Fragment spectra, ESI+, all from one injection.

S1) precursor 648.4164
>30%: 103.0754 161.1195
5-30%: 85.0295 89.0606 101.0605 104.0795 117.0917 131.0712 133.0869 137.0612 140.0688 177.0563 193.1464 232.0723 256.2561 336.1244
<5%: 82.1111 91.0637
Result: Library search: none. No formula scored well. Small ions: 131.0712 C6H11O3+, 117.0917 C6H13O2+, 101.0605 C5H9O2+, 89.0606 C4H9O2+. Possible markers: 89.0606 (polyethylene glycol unit). Observed at 3.1 min.

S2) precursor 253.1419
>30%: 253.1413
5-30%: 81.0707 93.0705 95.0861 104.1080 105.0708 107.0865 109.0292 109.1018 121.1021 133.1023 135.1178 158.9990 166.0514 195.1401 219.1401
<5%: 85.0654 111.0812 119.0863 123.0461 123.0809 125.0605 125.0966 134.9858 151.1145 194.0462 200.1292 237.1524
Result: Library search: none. No formula scored well. Small ions: 125.0966 C8H13O+, 111.0812 C7H11O+, 109.1018 C8H13+, 95.0861 C7H11+, 85.0654 C5H9O+, 81.0707 C6H9+. Observed at 3.2 min.

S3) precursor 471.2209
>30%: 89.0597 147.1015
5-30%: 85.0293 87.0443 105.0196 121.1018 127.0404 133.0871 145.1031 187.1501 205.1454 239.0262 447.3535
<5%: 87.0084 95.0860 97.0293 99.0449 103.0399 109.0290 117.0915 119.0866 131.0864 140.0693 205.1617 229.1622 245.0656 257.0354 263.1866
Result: Tentative composition C23H35O10+. Another ion of the same compound would help confirm this. Observed at 3.3 min.
Peaks:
- 147.1015 C7H15O3+
- 121.1018 C9H13+
- 89.0597 C4H9O2+
- 87.0443 C4H7O2+
- 85.0293 C4H5O2+

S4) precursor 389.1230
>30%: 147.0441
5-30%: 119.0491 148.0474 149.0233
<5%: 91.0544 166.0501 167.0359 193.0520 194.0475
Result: Tentative composition C20H21O8+. Observed at 3.4 min.
Peaks:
- 149.0233 C8H5O3+
- 147.0441 C9H7O2+
- 119.0491 C8H7O+

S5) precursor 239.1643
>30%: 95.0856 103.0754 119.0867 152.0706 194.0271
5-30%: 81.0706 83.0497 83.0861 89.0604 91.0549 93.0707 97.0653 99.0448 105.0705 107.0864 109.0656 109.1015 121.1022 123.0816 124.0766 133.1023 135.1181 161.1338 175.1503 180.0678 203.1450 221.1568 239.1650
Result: Composition C14H23O3+; not identified further. Observed at 3.5 min.

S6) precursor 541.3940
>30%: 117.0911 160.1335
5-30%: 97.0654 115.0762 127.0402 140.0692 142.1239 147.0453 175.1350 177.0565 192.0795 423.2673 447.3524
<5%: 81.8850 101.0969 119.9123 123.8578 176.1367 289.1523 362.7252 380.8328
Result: Likely PPG (9), CC(O)COC(C)COC(C)COC(C)COC(C)COC(C)COC(C)COC(C)COC(C)CO (C27H56O10, [M+H]+). Observed at 3.6 min.

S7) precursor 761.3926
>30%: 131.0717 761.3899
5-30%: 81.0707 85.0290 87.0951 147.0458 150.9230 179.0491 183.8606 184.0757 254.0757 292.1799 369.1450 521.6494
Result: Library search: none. No formula scored well. Small ions: 85.0290 C4H5O2+, 81.0707 C6H9+. Observed at 3.6 min.

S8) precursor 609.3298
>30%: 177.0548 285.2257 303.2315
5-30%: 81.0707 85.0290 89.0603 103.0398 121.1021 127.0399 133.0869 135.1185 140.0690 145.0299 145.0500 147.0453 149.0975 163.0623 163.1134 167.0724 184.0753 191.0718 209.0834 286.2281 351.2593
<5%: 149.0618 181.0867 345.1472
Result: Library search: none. No formula scored well. Mass differences fit C12H20O10 to 285.2257. Small ions: 121.1021 C9H13+, 103.0398 C4H7O3+, 89.0603 C4H9O2+, 85.0290 C4H5O2+, 81.0707 C6H9+. Observed at 4.1 min.

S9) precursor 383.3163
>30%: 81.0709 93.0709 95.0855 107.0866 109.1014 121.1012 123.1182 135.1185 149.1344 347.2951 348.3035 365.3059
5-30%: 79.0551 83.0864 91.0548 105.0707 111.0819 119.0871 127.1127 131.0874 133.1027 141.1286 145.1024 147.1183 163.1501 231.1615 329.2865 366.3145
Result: C23H43O4+; most likely C23H42O4 as [M+H]+. No structure assigned. Observed at 4.5 min.
Peaks:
- 365.3059 C23H41O3+ (loss of H2O)
- 348.3035 C23H40O2+•
- 347.2951 C23H39O2+ (loss of 2 H2O)
- 127.1127 C8H15O+
- 121.1012 C9H13+
- 109.1014 C8H13+
- 105.0707 C8H9+
- 95.0855 C7H11+
- 93.0709 C7H9+
- 91.0548 C7H7+
- 83.0864 C6H11+
- 79.0551 C6H7+

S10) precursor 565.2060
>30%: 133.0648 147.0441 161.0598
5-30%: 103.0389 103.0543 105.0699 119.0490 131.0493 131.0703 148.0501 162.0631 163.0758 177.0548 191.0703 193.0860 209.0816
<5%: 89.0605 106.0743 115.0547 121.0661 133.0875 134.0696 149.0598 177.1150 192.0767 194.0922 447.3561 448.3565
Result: Tentative composition C31H33O10+. Observed at 4.8 min.
Structure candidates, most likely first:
- COc1cc(C(O)C(C)Oc2c(OC)cc(C=CCOC(=O)C=Cc3ccc(O)cc3)cc2OC)cc2c1OCO2 as [M+H]+ (in silico) 0.08
- COc1cc(C(O)C(COC(=O)C=Cc2ccc(O)cc2)Oc2c(OC)cc(C=CCO)cc2OC)cc(OC)c1O as [M+H-H2O]+ (in silico) 0.03
- other 0.89
Peaks:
- 209.0816 C11H13O4+
- 193.0860 C11H13O3+
- 191.0703 C11H11O3+
- 177.0548 C10H9O3+
- 163.0758 C10H11O2+
- 161.0598 C10H9O2+
- 149.0598 C9H9O2+
- 147.0441 C9H7O2+
- 133.0648 C9H9O+
- 131.0703 C6H11O3+
- 131.0493 C9H7O+
- 119.0490 C8H7O+
- 115.0547 C9H7+
- 105.0699 C8H9+
- 103.0543 C8H7+
- 103.0389 C4H7O3+
- 89.0605 C4H9O2+

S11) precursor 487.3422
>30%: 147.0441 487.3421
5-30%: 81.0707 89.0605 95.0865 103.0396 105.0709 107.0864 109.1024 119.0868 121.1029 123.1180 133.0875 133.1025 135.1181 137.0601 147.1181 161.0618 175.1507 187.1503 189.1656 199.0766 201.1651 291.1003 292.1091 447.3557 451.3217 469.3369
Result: Composition C30H47O5+; not identified further. Observed at 4.9 min.

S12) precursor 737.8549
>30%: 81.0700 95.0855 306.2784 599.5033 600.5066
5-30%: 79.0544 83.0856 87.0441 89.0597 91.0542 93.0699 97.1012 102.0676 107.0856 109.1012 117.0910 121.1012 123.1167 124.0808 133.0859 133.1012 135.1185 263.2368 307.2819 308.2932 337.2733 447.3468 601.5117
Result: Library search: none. No formula scored well. Small ions: 133.1012 C10H13+, 123.1167 C9H15+, 121.1012 C9H13+, 109.1012 C8H13+, 107.0856 C8H11+, 97.1012 C7H13+, 95.0855 C7H11+, 93.0699 C7H9+, 91.0542 C7H7+, 89.0597 C4H9O2+, 87.0441 C4H7O2+, 83.0856 C6H11+, 81.0700 C6H9+, 79.0544 C6H7+. Possible markers: 89.0597 (polyethylene glycol unit). Observed at 5.9 min.

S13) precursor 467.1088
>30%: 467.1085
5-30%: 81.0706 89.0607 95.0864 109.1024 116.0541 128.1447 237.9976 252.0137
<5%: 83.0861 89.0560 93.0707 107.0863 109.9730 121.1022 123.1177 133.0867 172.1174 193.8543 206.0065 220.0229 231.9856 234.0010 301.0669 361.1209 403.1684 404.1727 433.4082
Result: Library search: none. No formula scored well. Small ions: 133.0867 C6H13O3+, 123.1177 C9H15+, 107.0863 C8H11+, 95.0864 C7H11+, 93.0707 C7H9+, 83.0861 C6H11+, 81.0706 C6H9+. Possible markers: 133.0867 (polyethylene glycol unit). Observed at 6.2 min.

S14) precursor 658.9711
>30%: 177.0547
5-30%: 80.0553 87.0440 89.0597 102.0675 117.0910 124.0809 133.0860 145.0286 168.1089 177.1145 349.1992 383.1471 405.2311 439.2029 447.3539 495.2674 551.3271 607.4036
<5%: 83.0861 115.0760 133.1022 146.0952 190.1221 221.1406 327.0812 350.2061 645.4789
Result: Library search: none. No formula scored well. Small ions: 89.0597 C4H9O2+, 87.0440 C4H7O2+. Possible markers: 89.0597 (polyethylene glycol unit). Observed at 6.3 min.

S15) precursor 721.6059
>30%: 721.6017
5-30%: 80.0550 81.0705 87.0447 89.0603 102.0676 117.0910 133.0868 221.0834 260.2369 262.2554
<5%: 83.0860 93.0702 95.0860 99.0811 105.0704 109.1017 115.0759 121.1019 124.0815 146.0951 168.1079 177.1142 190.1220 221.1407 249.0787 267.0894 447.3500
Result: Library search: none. No formula scored well. Small ions: 133.0868 C6H13O3+, 121.1019 C9H13+, 115.0759 C6H11O2+, 109.1017 C8H13+, 105.0704 C8H9+, 99.0811 C6H11O+, 95.0860 C7H11+, 93.0702 C7H9+, 89.0603 C4H9O2+, 87.0447 C4H7O2+, 83.0860 C6H11+, 81.0705 C6H9+. Possible markers: 133.0868 (polyethylene glycol unit), 89.0603 (polyethylene glycol unit). Observed at 6.4 min.

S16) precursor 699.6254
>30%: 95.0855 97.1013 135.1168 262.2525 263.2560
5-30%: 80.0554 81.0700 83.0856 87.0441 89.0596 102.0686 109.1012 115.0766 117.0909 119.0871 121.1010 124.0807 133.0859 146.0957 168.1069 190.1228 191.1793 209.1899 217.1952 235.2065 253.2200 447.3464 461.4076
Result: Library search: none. No formula scored well. Small ions: 146.0957 C10H12N+, 135.1168 C10H15+, 121.1010 C9H13+, 109.1012 C8H13+, 97.1013 C7H13+, 95.0855 C7H11+, 89.0596 C4H9O2+, 87.0441 C4H7O2+, 83.0856 C6H11+, 81.0700 C6H9+. Possible markers: 89.0596 (polyethylene glycol unit). Observed at 6.4 min.

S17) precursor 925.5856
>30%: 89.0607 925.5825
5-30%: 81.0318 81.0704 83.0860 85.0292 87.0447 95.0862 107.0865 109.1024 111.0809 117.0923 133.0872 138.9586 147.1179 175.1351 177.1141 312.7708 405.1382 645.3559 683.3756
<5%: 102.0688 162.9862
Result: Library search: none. No formula scored well. Small ions: 111.0809 C7H11O+, 95.0862 C7H11+, 87.0447 C4H7O2+, 85.0292 C4H5O2+, 83.0860 C6H11+, 81.0704 C6H9+. Observed at 6.7 min.

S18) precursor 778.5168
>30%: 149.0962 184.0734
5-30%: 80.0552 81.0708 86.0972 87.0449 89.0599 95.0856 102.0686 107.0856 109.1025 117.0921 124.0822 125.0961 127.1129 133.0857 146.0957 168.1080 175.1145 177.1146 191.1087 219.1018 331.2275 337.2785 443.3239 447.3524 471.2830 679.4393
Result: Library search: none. No formula scored well. Small ions: 146.0957 C10H12N+, 107.0856 C8H11+, 95.0856 C7H11+, 89.0599 C4H9O2+, 87.0449 C4H7O2+, 86.0972 C5H12N+, 81.0708 C6H9+. Possible markers: 89.0599 (polyethylene glycol unit). Observed at 6.7 min.

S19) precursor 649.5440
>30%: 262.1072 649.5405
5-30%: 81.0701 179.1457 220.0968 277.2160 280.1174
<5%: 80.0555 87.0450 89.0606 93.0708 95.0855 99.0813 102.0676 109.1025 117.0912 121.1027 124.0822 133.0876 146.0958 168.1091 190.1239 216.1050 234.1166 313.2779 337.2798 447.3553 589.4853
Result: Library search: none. No formula scored well. Small ions: 146.0958 C10H12N+, 117.0912 C6H13O2+, 99.0813 C6H11O+, 95.0855 C7H11+, 89.0606 C4H9O2+, 87.0450 C4H7O2+, 81.0701 C6H9+. Observed at 6.7 min.

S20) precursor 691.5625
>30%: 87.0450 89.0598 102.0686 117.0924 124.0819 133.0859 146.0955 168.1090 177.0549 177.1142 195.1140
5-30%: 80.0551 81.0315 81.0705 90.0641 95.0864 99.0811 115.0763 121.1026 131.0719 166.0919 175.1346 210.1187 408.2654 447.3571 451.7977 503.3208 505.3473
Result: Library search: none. No formula scored well. Small ions: 146.0955 C10H12N+, 115.0763 C6H11O2+, 99.0811 C6H11O+, 95.0864 C7H11+, 89.0598 C4H9O2+, 81.0705 C6H9+. Possible markers: 89.0598 (polyethylene glycol unit). Observed at 6.8 min.

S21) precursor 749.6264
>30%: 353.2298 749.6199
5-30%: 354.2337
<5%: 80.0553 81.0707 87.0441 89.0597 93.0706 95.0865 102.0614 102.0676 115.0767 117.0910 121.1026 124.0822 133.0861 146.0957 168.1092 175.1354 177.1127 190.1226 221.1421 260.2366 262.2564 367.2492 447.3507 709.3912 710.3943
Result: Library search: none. No formula scored well. Small ions: 146.0957 C10H12N+, 133.0861 C6H13O3+, 89.0597 C4H9O2+, 87.0441 C4H7O2+. Observed at 6.9 min.

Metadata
Sample origin: Zea mays with Bacillus subtilis
Acquired on: Q-Exactive
Preparation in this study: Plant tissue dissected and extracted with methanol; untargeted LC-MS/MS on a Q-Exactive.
Material: corn plant tissue
Treatment: Bacillus subtilis inoculation
Extract: methanol
Study: Corn-Bacillus Interaction V
Accession: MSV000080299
